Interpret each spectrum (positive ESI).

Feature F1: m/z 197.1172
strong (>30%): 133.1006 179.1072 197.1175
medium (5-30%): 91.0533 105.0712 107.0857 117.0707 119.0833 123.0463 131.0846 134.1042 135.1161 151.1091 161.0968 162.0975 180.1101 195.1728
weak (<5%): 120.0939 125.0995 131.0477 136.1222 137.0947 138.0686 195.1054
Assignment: [M+H]+ of C11H16O3, probably Loliolide, CC1(C)CC(O)CC2(C)OC(=O)C=C12. Class: Benzofurans. Eluted at 2.7 min.
Annotated peaks: 91.0533 C7H7+ | 107.0857 C8H11+ loss of C3H6O3 | 117.0707 C9H9+ loss of C2H8O3 | 131.0846 C10H11+ loss of CH6O3 | 133.1006 C10H13+ loss of CH2O2 + H2O | 135.1161 C10H15+ loss of CH2O3 | 161.0968 C11H13O+ loss of 2 H2O | 179.1072 C11H15O2+ loss of H2O | 197.1175 C11H17O3+ (precursor)
Candidates for C11H16O3 [M+H]+, with the chance of each: Loliolide, CC1(C)CC(O)CC2(C)OC(=O)C=C12, p=0.81 | other, p=0.19

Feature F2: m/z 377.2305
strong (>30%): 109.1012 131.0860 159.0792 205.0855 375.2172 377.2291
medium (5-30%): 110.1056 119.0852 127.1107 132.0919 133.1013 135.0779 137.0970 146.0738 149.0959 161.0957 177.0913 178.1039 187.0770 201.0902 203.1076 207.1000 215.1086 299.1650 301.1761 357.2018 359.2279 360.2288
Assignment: Ion formula probably C20H34NaO5+. Eluted at 3.2 min.
Annotated peaks: 109.1012 C8H13+ | 119.0852 C9H11+ | 127.1107 C8H15O+ | 131.0860 C10H11+ | 133.1013 C10H13+ | 135.0779 C7H12NaO+ | 137.0970 C9H13O+ | 149.0959 C10H13O+ | 161.0957 C11H13O+ | 177.0913 C11H13O2+ | 201.0902 C13H13O2+ | 203.1076 C13H15O2+ | 205.0855 C12H13O3+ | 207.1000 C10H16NaO3+ | 301.1761 C17H26NaO3+ loss of C3H8O2 | 360.2288 C20H33NaO4+• | 377.2291 C20H34NaO5+ (precursor)

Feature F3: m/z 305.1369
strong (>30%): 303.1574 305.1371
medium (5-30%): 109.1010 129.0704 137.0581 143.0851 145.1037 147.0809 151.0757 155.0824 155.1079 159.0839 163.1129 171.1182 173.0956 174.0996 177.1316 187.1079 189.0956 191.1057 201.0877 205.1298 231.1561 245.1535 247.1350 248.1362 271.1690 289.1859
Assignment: The ion is C15H22NaO5+. A better scan would help confirm this. Eluted at 3.3 min.

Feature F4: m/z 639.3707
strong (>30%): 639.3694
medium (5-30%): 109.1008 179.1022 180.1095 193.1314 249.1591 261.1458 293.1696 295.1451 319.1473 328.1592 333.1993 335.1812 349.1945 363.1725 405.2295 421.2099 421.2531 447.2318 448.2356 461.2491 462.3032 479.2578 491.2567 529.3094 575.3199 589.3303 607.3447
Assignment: Mass differences fit CH4O to 607.3447. Fragments with one fitting formula: 109.1008 C8H13+. No confident formula. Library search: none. Eluted at 3.4 min.

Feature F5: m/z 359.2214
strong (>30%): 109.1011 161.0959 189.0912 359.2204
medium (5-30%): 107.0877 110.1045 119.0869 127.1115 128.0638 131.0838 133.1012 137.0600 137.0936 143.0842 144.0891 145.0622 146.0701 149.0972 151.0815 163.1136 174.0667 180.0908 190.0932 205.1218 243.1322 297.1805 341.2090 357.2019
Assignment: Likely formula C22H30O4 ([M+H]+, ion C22H31O4+). Eluted at 3.4 min.
Annotated peaks: 109.1011 C8H13+ | 127.1115 C8H15O+ | 133.1012 C10H13+ | 137.0600 C8H9O2+ | 161.0959 C11H13O+ | 174.0667 C11H10O2+• | 189.0912 C12H13O2+ | 205.1218 C13H17O2+ | 341.2090 C22H29O3+ loss of H2O | 359.2204 C22H31O4+ (precursor)
Candidates for C22H30O4 [M+H]+, with the chance of each: CC(C=CC=C(C)C(=O)CC12OC1(C)CC(O)CC2(C)C)=CC=CC=O (in silico), p=0.11 | other, p=0.89

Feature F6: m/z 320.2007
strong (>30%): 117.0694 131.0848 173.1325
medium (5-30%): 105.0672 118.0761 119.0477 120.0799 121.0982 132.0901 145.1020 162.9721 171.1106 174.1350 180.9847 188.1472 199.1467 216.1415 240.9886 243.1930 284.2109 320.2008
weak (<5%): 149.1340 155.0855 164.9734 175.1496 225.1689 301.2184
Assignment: Fragments with one fitting formula: 173.1325 C13H17+, 145.1020 C11H13+, 131.0848 C10H11+, 117.0694 C9H9+. No confident formula. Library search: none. Eluted at 3.9 min.

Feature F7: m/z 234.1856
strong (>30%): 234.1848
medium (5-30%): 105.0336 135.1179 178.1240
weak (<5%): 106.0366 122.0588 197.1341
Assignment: The ion is C15H24NO+. A better scan would help confirm this. Eluted at 4.5 min.

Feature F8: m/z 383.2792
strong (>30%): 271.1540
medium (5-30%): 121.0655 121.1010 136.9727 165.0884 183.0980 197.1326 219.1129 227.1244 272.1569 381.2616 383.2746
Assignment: [M+H]+ of C22H38O5; best candidate, uncertain: Triton X-45(n=4), CC(C)(C)CC(C)(C)c1ccc(OCCOCCOCCOCCO)cc1. Class: Benzene and substituted derivatives. Eluted at 5.5 min.
Annotated peaks: 121.0655 C8H9O+ | 121.1010 C9H13+ | 197.1326 C15H17+ | 271.1540 C14H23O5+ | 383.2746 C22H39O5+ (precursor)
Candidates for C22H38O5 [M+H]+, with the chance of each: Triton X-45(n=4), CC(C)(C)CC(C)(C)c1ccc(OCCOCCOCCOCCO)cc1, p=0.66 | CCCCCC(C)(C)c1ccc(OCCOCCOCCOCCO)cc1, p=0.04 | other, p=0.30

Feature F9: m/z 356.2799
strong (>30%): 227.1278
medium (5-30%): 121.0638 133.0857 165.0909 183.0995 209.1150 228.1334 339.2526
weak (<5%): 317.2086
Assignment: [M+NH4]+ of C20H34O4; best candidate, uncertain: CC(C)(C)CC(C)(C)c1ccc(OCCOCCOCCO)cc1. Class: Benzene and substituted derivatives. Eluted at 5.6 min.
Annotated peaks: 121.0638 C8H9O+ | 165.0909 C10H13O2+ | 227.1278 C12H19O4+ | 339.2526 C20H35O4+ loss of NH3
Candidates for C20H34O4 [M+NH4]+, with the chance of each: CC(C)(C)CC(C)(C)c1ccc(OCCOCCOCCO)cc1, p=0.63 | CCCCCC(C)(C)c1ccc(OCCOCCOCCO)cc1, p=0.06 | other, p=0.31

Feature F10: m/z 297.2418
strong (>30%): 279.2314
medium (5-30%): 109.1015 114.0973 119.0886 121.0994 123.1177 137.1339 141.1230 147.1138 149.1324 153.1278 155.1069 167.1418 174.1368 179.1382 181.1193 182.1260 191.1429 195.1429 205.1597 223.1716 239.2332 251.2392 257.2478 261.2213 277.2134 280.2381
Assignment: Likely formula C18H32O3 ([M+H]+, ion C18H33O3+). Eluted at 6.3 min.
Annotated peaks: 109.1015 C8H13+ | 123.1177 C9H15+ | 149.1324 C11H17+ | 153.1278 C10H17O+ | 155.1069 C9H15O2+ | 167.1418 C11H19O+ | 261.2213 C18H29O+ loss of 2 H2O | 279.2314 C18H31O2+ loss of H2O

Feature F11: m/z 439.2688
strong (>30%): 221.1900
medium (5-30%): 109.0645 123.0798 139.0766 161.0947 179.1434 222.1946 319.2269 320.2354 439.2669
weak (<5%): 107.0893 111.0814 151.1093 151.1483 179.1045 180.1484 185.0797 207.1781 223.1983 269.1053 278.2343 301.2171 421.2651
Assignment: Ion formula probably C24H39O7+. Eluted at 6.5 min.
Annotated peaks: 109.0645 C7H9O+ | 123.0798 C8H11O+ | 151.1483 C11H19+ | 179.1434 C12H19O+ | 221.1900 C15H25O+ | 319.2269 C20H31O3+ | 439.2669 C24H39O7+ (precursor)

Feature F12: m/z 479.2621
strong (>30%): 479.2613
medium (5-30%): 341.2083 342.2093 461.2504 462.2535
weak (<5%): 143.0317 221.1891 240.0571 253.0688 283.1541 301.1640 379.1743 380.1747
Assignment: Likely formula C24H40O8 ([M+Na]+, ion C24H40NaO8+). Eluted at 6.6 min.
Annotated peaks: 143.0317 C4H8NaO4+ | 221.1891 C15H25O+ | 283.1541 C15H23O5+ | 341.2083 C20H30NaO3+ | 379.1743 C18H28NaO7+ | 461.2504 C24H38NaO7+ loss of H2O | 479.2613 C24H40NaO8+ (precursor)

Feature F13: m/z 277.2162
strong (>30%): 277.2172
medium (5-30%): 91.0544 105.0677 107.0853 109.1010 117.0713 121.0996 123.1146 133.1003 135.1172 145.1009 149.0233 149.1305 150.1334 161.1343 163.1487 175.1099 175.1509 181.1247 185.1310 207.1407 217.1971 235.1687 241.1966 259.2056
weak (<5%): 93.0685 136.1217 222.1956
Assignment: The ion is C18H29O2+. Eluted at 6.9 min.

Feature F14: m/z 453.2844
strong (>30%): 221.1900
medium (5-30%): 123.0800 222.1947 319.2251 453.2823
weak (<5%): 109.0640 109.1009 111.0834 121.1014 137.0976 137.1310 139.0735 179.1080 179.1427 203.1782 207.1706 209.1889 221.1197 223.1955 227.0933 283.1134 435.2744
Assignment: Ion formula probably C25H41O7+. Eluted at 6.9 min.
Annotated peaks: 109.0640 C7H9O+ | 109.1009 C8H13+ | 123.0800 C8H11O+ | 221.1900 C15H25O+ | 319.2251 C20H31O3+ | 453.2823 C25H41O7+ (precursor)

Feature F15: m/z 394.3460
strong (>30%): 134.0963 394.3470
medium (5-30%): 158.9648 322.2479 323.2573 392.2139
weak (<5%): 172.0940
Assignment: [M+H]+ of C28H43N, probably DODPA, CC(C)(C)CC(C)(C)c1ccc(Nc2ccc(C(C)(C)CC(C)(C)C)cc2)cc1. Class: Benzene and substituted derivatives. A better scan would help confirm this. Eluted at 11.0 min.
Annotated peaks: 134.0963 C9H12N+ | 394.3470 C28H44N+ (precursor)
Candidates for C28H43N [M+H]+, with the chance of each: DODPA, CC(C)(C)CC(C)(C)c1ccc(Nc2ccc(C(C)(C)CC(C)(C)C)cc2)cc1, p=0.75 | CCC(C)CC(C)(C)c1ccc(Nc2ccc(C(C)(C)CC(C)(C)C)cc2)cc1, p=0.06 | other, p=0.19

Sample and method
Sample origin: Cyanobacteria
Mass spectrometer: maXis
Project: Cyanobacteria Plate 32 33 34
